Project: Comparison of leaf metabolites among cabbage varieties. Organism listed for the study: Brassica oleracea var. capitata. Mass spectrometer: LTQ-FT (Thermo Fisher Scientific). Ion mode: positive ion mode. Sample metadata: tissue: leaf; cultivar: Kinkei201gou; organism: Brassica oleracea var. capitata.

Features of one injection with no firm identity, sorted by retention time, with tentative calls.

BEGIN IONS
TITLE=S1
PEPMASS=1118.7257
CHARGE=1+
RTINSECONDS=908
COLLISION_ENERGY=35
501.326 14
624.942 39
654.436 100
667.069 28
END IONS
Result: Tentative composition C60H96N9O11+. This ion alone may not settle the call. Estimated probability 0.74.

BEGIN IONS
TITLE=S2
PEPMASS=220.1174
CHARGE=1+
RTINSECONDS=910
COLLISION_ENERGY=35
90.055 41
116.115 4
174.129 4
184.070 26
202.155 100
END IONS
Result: The ion is C9H18NO5+. A better scan would help confirm this. Much of the strong signal is not assigned to this ion.

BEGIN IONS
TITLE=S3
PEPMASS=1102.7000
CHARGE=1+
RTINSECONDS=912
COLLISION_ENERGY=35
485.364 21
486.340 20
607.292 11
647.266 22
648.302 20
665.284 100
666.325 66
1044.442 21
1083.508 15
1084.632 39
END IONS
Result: Tentatively Aureobasidin A, CCC(C)C1NC(=O)C2CCCN2C(=O)C(Cc2ccccc2)N(C)C(=O)C(Cc2ccccc2)NC(=O)C(C(C)C)N(C)C(=O)C(C(C)CC)OC(=O)C(C(C)(C)O)N(C)C(=O)C(CC(C)C)NC(=O)C(C(C)C)N(C)C1=O or a related isomer (C60H92N8O11, [M+H]+). What was isolated is the M+1 isotope of that ion. Estimated probability 0.52.
